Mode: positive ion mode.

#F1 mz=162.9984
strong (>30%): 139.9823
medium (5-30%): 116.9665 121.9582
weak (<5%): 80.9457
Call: Reads as inorganic or metal-containing ion. Estimated probability 0.80. RT 10.8 min.

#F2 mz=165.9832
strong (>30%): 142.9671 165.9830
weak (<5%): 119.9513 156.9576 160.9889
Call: Reads as inorganic or metal-containing ion. Estimated probability 0.80. RT 10.3 min.

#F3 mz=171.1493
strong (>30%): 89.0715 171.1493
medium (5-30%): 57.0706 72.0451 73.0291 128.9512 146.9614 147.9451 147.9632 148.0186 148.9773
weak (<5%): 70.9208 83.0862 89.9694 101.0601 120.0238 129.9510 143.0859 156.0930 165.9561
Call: Tentatively 3-Cyclohexyl-1,1-dimethylurea, CN(C)C(=O)NC1CCCCC1 (C9H18N2O, [M+H]+). RT 10.2 min.

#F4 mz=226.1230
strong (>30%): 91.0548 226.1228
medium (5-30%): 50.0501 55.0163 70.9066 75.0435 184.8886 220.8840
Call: Ion formula probably C15H16NO+. Estimated probability 0.65. RT 10.6 min.
Fragment ions: 91.0548 = C7H7+; 226.1228 = C15H16NO+ (precursor)

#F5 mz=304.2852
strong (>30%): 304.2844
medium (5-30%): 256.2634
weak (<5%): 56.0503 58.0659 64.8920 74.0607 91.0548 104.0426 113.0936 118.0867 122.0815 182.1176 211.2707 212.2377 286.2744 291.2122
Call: The ion is C17H38NO3+. RT 10.9 min.

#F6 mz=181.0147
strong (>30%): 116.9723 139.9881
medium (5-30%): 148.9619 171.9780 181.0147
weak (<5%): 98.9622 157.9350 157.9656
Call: Reads as inorganic or metal-containing ion. Estimated probability 0.80. RT 10.8 min.

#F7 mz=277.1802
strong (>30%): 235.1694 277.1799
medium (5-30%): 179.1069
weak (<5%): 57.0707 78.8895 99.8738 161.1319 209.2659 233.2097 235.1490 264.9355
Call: [M+H]+ of C17H24O3; a weak lead is (2,6-ditert-butyl-4-formylphenyl) acetate, CC(=O)Oc1c(C(C)(C)C)cc(C=O)cc1C(C)(C)C or something close to it. Estimated probability 0.50. RT 10.6 min.
Fragment ions: 57.0707 = C4H9+; 179.1069 = C11H15O2+ (loss of C6H10O); 235.1694 = C15H23O2+ (loss of C2H2O); 277.1799 = C17H25O3+ (precursor)
Ranked candidates for C17H24O3 [M+H]+: (2,6-ditert-butyl-4-formylphenyl) acetate, CC(=O)Oc1c(C(C)(C)C)cc(C=O)cc1C(C)(C)C (21%); (2,4-ditert-butyl-6-formylphenyl) acetate, CC(=O)Oc1c(C=O)cc(C(C)(C)C)cc1C(C)(C)C (5%); (3,6-ditert-butyl-2-formylphenyl) acetate, CC(=O)Oc1c(C(C)(C)C)ccc(C(C)(C)C)c1C=O (3%); CC(=O)OC=C1C=C(C(C)(C)C)C(=O)C(C(C)(C)C)=C1 (3%); none of these (68%)

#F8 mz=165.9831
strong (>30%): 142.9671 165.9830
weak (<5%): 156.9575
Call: Reads as inorganic or metal-containing ion. Estimated probability 0.80. RT 10.9 min.

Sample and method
Acquired on: Orbitrap QExactive HF
Preparation in this study: Solid-phase extracted DOM and algal extracts, reversed-phase LC, Orbitrap Q Exactive HF, positive mode MS2.
Run type: standard
Title: DOM Interlab-LCMS 2021 - lab15
Tags: DOM, Interlab Study
